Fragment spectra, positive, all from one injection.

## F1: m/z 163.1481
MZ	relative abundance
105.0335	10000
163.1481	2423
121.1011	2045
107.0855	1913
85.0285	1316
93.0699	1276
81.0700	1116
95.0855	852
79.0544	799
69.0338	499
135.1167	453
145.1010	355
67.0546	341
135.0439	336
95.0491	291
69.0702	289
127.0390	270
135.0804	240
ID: Ion formula probably C12H19+. RT = 256 s

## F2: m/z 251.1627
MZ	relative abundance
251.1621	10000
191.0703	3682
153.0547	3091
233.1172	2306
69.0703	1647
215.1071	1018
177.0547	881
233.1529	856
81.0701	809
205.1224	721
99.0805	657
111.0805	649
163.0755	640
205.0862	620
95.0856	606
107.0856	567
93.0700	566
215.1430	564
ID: Precursor loses H2O to 233.1529. Fragments with one fitting formula: 153.0547 C8H9O3+, 111.0805 C7H11O+, 107.0856 C8H11+, 99.0805 C6H11O+, 95.0856 C7H11+, 93.0700 C7H9+, 81.0701 C6H9+, 69.0703 C5H9+. RT = 210 s

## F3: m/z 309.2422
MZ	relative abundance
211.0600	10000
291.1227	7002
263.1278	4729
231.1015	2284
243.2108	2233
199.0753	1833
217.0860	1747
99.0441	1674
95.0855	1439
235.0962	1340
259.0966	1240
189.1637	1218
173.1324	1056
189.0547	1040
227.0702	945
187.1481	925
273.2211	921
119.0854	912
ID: Ion formula probably C19H33O3+. Some main peaks are unassigned, so the spectrum may be mixed. RT = 251 s

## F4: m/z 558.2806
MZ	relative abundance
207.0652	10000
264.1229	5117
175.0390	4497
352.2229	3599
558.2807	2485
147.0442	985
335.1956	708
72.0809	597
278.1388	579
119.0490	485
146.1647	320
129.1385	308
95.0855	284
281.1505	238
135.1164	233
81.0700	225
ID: [M+H]+ of C29H39N3O8; a weak lead is N(1),N(8)-bis(sinapoyl)-spermidine, COc1cc(C=CC(=O)NCCCCNCCCNC(=O)C=Cc2cc(OC)c(O)c(OC)c2)cc(OC)c1O or something close to it. RT = 247 s.
Structure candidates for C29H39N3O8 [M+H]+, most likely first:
- 0.33 N(1),N(8)-bis(sinapoyl)-spermidine, COc1cc(C=CC(=O)NCCCCNCCCNC(=O)C=Cc2cc(OC)c(O)c(OC)c2)cc(OC)c1O
- 0.11 COc1cc(C=CC(=O)NCCCCN(CCCN)C(=O)C=Cc2cc(OC)c(O)c(OC)c2)cc(OC)c1O
- 0.09 COc1cc(C=CC(=O)NCCCN(CCCCN)C(=O)C=Cc2cc(OC)c(O)c(OC)c2)cc(OC)c1O
- 0.47 something else
Peak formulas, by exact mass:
- 72.0809 C4H10N+
- 119.0490 C8H7O+
- 147.0442 C9H7O2+
- 175.0390 C10H7O3+
- 207.0652 C11H11O4+
- 264.1229 C14H18NO4+
- 278.1388 C15H20NO4+
- 335.1956 C18H27N2O4+
- 352.2229 C18H30N3O4+
- 558.2807 C29H40N3O8+ (precursor)

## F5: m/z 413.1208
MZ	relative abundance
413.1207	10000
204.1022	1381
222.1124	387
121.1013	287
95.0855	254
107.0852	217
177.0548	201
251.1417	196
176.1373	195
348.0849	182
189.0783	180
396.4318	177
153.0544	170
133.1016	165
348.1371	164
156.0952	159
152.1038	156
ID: Composition C20H22NaO8+; not identified further. This ion alone may not settle the call. RT = 218 s

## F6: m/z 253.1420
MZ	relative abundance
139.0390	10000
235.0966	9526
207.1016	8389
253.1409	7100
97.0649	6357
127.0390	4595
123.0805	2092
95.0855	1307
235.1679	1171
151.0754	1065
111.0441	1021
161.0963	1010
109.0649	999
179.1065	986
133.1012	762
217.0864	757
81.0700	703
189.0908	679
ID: Fragments with one fitting formula: 151.0754 C9H11O2+, 139.0390 C7H7O3+, 127.0390 C6H7O3+, 123.0805 C8H11O+, 111.0441 C6H7O2+, 109.0649 C7H9O+, 97.0649 C6H9O+, 95.0855 C7H11+, 81.0700 C6H9+. RT = 204 s

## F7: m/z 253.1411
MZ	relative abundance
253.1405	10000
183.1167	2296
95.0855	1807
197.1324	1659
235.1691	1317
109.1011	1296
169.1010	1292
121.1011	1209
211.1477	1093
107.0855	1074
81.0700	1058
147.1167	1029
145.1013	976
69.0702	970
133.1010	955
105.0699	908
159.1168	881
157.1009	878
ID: Ion formula probably C12H22NaO4+. This spectrum alone may not be enough to confirm it. RT = 245 s.
Peak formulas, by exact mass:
- 69.0702 C5H9+
- 81.0700 C6H9+
- 95.0855 C7H11+
- 105.0699 C8H9+
- 107.0855 C8H11+
- 109.1011 C8H13+
- 147.1167 C11H15+
- 157.1009 C12H13+ loss of H9NaO4
- 253.1405 C12H22NaO4+ (precursor)

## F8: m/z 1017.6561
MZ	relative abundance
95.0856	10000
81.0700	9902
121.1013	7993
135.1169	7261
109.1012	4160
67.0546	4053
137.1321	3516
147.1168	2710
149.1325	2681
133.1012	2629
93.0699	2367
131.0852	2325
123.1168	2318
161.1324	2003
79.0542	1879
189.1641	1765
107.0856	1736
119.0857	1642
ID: Fragments with one fitting formula: 161.1324 C12H17+, 149.1325 C11H17+, 147.1168 C11H15+, 137.1321 C10H17+, 131.0852 C10H11+, 123.1168 C9H15+, 119.0857 C9H11+, 109.1012 C8H13+, 107.0856 C8H11+, 95.0856 C7H11+, 93.0699 C7H9+, 81.0700 C6H9+, 79.0542 C6H7+, 67.0546 C5H7+. RT = 261 s

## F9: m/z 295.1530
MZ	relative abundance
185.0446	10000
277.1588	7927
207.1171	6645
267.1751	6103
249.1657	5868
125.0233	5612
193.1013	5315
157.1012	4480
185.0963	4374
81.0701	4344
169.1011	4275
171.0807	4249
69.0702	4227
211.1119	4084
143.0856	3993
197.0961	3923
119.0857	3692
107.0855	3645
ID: Fragments with one fitting formula: 169.1011 C13H13+, 157.1012 C12H13+, 143.0856 C11H11+, 125.0233 C6H5O3+, 119.0857 C9H11+, 107.0855 C8H11+, 81.0701 C6H9+, 69.0702 C5H9+. RT = 227 s

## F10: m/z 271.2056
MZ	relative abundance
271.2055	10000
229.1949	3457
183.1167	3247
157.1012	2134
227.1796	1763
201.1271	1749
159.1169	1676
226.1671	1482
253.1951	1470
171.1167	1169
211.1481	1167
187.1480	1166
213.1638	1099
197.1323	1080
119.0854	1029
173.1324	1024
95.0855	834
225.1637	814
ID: Ion formula probably C19H27O+. This scan alone may not settle the call. RT = 233 s.
Peak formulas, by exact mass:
- 95.0855 C7H11+
- 119.0854 C9H11+
- 157.1012 C12H13+
- 171.1167 C13H15+
- 173.1324 C13H17+ loss of C6H10O
- 183.1167 C14H15+ loss of C5H12O
- 187.1480 C14H19+ loss of C5H8O
- 197.1323 C15H17+ loss of C4H10O
- 201.1271 C14H17O+ loss of C5H10
- 211.1481 C16H19+ loss of C3H8O
- 213.1638 C16H21+ loss of C3H6O
- 225.1637 C17H21+ loss of C2H6O
- 227.1796 C17H23+ loss of C2H4O
- 229.1949 C17H25+ loss of C2H2O
- 253.1951 C19H25+ loss of H2O
- 271.2055 C19H27O+ (precursor)

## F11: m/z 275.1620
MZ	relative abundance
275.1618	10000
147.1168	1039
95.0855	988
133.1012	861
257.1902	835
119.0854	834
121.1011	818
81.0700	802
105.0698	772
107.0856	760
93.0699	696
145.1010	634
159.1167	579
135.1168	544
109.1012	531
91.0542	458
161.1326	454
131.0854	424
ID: Ion formula probably C15H24NaO3+. RT = 242 s.
Peak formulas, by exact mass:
- 81.0700 C6H9+
- 91.0542 C7H7+
- 93.0699 C7H9+
- 95.0855 C7H11+
- 105.0698 C8H9+
- 107.0856 C8H11+
- 109.1012 C8H13+
- 119.0854 C9H11+
- 131.0854 C10H11+
- 147.1168 C11H15+
- 161.1326 C12H17+
- 275.1618 C15H24NaO3+ (precursor)

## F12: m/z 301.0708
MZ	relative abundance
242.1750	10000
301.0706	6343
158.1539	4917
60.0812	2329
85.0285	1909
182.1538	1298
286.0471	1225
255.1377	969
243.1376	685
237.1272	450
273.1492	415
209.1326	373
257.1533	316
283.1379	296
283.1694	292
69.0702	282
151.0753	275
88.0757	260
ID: Ion formula probably C16H13O6+. Some main peaks are unassigned, so the spectrum may be mixed. RT = 228 s

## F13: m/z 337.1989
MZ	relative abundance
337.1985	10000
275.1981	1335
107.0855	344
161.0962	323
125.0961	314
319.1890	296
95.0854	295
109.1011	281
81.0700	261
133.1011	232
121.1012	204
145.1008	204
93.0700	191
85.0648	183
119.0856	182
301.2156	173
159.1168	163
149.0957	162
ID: Candidate ion formulas, none certain: C17H30NaO5+, score 0.37. Precursor loses H2O to 319.1890. Fragments with one fitting formula: 149.0957 C10H13O+, 125.0961 C8H13O+, 119.0856 C9H11+, 109.1011 C8H13+, 107.0855 C8H11+, 95.0854 C7H11+, 93.0700 C7H9+, 85.0648 C5H9O+, 81.0700 C6H9+. RT = 233 s

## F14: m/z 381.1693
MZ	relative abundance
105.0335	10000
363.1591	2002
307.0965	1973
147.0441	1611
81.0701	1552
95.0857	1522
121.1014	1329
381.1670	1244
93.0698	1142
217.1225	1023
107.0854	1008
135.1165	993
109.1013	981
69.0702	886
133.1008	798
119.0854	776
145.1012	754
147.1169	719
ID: Likely formula C23H24O5 ([M+H]+, ion C23H25O5+). RT = 269 s.
Peak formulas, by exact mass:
- 69.0702 C5H9+
- 81.0701 C6H9+
- 93.0698 C7H9+
- 95.0857 C7H11+
- 105.0335 C7H5O+
- 107.0854 C8H11+
- 109.1013 C8H13+
- 119.0854 C9H11+
- 147.0441 C9H7O2+
- 147.1169 C11H15+
- 217.1225 C14H17O2+
- 307.0965 C19H15O4+ loss of C4H10O
- 363.1591 C23H23O4+ loss of H2O
- 381.1670 C23H25O5+ (precursor)

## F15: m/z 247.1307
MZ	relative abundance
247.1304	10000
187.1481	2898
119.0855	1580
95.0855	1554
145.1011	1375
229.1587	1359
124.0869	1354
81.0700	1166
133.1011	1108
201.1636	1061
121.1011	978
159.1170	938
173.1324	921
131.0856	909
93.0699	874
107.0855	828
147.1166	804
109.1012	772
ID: Composition C13H20NaO3+; not identified further. This ion alone may not settle the call. RT = 277 s.
Peak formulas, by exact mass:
- 81.0700 C6H9+
- 93.0699 C7H9+
- 95.0855 C7H11+
- 107.0855 C8H11+
- 109.1012 C8H13+
- 119.0855 C9H11+
- 131.0856 C10H11+
- 147.1166 C11H15+
- 173.1324 C13H17+ loss of H3NaO3
- 247.1304 C13H20NaO3+ (precursor)

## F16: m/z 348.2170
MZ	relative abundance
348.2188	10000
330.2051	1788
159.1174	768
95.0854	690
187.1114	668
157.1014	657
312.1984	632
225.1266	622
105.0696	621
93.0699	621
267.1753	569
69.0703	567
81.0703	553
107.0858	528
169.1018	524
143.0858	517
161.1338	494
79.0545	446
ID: Composition C20H30NO4+; not identified further. RT = 216 s.
Peak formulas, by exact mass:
- 69.0703 C5H9+
- 79.0545 C6H7+
- 81.0703 C6H9+
- 93.0699 C7H9+
- 95.0854 C7H11+
- 105.0696 C8H9+
- 107.0858 C8H11+
- 143.0858 C11H11+
- 157.1014 C12H13+
- 169.1018 C13H13+
- 187.1114 C13H15O+
- 267.1753 C19H23O+ loss of CH7NO3
- 348.2188 C20H30NO4+ (precursor)

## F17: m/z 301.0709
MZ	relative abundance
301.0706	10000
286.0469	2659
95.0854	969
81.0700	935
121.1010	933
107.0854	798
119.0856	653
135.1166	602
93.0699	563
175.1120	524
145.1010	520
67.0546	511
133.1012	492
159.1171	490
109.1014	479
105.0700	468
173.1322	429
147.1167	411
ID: Ion formula probably C16H13O6+. RT = 260 s

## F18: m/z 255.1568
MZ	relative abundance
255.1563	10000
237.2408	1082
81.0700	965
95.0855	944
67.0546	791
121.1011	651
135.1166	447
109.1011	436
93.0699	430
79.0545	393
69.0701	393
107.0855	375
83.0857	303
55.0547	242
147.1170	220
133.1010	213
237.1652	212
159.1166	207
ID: Fragments with one fitting formula: 83.0857 C6H11+, 69.0701 C5H9+, 55.0547 C4H7+. RT = 268 s

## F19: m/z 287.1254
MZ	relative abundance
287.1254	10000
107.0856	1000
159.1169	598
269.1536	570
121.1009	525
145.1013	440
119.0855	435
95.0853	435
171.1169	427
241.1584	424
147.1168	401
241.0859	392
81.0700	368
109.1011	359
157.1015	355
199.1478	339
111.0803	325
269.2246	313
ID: Ion formula probably C15H20NaO4+. RT = 221 s.
Peak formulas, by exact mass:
- 81.0700 C6H9+
- 95.0853 C7H11+
- 107.0856 C8H11+
- 109.1011 C8H13+
- 111.0803 C7H11O+
- 119.0855 C9H11+
- 147.1168 C11H15+
- 157.1015 C12H13+
- 171.1169 C13H15+
- 287.1254 C15H20NaO4+ (precursor)

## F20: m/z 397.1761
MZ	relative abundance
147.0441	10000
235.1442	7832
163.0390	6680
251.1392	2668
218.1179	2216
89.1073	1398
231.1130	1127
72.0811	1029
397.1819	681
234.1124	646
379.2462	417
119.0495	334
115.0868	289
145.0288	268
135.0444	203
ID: [M+H]+ of C22H24N2O5, probably O=C(C=Cc1ccc(O)cc1)NCCCCNC(=O)C=Cc1ccc(O)c(O)c1. Likely class: Cinnamic acids and derivatives. RT = 207 s.
Structure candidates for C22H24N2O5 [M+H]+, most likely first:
- 0.75 O=C(C=Cc1ccc(O)cc1)NCCCCNC(=O)C=Cc1ccc(O)c(O)c1
- 0.25 something else
Peak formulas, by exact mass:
- 72.0811 C4H10N+
- 89.1073 C4H13N2+
- 147.0441 C9H7O2+ coumaroyl acylium
- 163.0390 C9H7O3+ caffeoyl acylium
- 218.1179 C13H16NO2+ from *CCCCNC(=O)C=Cc1ccc(O)cc1
- 231.1130 C13H15N2O2+
- 234.1124 C13H16NO3+ from *CCCCNC(=O)C=Cc1ccc(O)c(O)c1
- 235.1442 C13H19N2O2+ from *NCCCCNC(=O)C=Cc1ccc(O)cc1
- 251.1392 C13H19N2O3+ from *NCCCCNC(=O)C=Cc1ccc(O)c(O)c1

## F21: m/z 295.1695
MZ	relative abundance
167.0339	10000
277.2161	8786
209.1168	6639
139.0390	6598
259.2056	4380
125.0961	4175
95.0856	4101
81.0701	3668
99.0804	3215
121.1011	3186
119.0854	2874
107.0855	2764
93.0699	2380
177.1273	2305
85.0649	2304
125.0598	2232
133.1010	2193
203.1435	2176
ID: Composition C20H23O2+; not identified further. This scan alone may not settle the call. RT = 239 s.
Peak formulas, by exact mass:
- 81.0701 C6H9+
- 85.0649 C5H9O+
- 93.0699 C7H9+
- 95.0856 C7H11+
- 99.0804 C6H11O+
- 107.0855 C8H11+
- 119.0854 C9H11+
- 125.0598 C7H9O2+
- 125.0961 C8H13O+
- 177.1273 C12H17O+
- 203.1435 C14H19O+ loss of C6H4O

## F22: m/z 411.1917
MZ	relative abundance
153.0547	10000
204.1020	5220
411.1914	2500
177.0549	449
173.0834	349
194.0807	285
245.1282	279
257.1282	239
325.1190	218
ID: [M+H]+ of C23H26N2O5; best candidate, uncertain: COC(=O)C1=COC(C)=C2CN3CCc4c([nH]c5cc(OC)c(OC)cc45)C3CC12. RT = 209 s.
Structure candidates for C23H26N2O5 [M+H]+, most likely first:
- 0.68 COC(=O)C1=COC(C)=C2CN3CCc4c([nH]c5cc(OC)c(OC)cc45)C3CC12
- 0.32 something else
Peak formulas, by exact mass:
- 153.0547 C8H9O3+
- 177.0549 C10H9O3+
- 204.1020 C12H14NO2+
- 411.1914 C23H27N2O5+ (precursor)

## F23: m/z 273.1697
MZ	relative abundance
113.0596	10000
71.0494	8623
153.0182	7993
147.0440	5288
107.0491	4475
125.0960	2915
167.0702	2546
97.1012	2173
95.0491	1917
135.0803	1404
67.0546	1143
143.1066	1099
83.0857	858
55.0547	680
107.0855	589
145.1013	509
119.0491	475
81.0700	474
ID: Ion formula probably C14H25O5+. RT = 248 s.
Peak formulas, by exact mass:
- 55.0547 C4H7+
- 67.0546 C5H7+
- 71.0494 C4H7O+
- 81.0700 C6H9+
- 83.0857 C6H11+
- 95.0491 C6H7O+
- 97.1012 C7H13+
- 107.0491 C7H7O+
- 107.0855 C8H11+
- 113.0596 C6H9O2+
- 119.0491 C8H7O+
- 125.0960 C8H13O+
- 135.0803 C9H11O+
- 143.1066 C8H15O2+
- 147.0440 C9H7O2+

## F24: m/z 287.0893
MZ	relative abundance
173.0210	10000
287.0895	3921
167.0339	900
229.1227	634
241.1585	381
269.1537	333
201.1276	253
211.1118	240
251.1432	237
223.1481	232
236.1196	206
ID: Ion formula probably C14H16NaO5+. RT = 206 s.
Peak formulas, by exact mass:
- 167.0339 C8H7O4+
- 173.0210 C8H6NaO3+
- 287.0895 C14H16NaO5+ (precursor)

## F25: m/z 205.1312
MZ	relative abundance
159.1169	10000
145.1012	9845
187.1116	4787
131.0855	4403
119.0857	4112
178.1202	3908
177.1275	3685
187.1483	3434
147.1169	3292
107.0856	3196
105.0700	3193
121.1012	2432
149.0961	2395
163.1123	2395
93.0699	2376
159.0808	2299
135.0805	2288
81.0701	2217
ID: Ion formula probably C10H18N2NaO+. RT = 204 s

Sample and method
Source given for the study: environmental samples
Mass spectrometer: Q Exactive
Study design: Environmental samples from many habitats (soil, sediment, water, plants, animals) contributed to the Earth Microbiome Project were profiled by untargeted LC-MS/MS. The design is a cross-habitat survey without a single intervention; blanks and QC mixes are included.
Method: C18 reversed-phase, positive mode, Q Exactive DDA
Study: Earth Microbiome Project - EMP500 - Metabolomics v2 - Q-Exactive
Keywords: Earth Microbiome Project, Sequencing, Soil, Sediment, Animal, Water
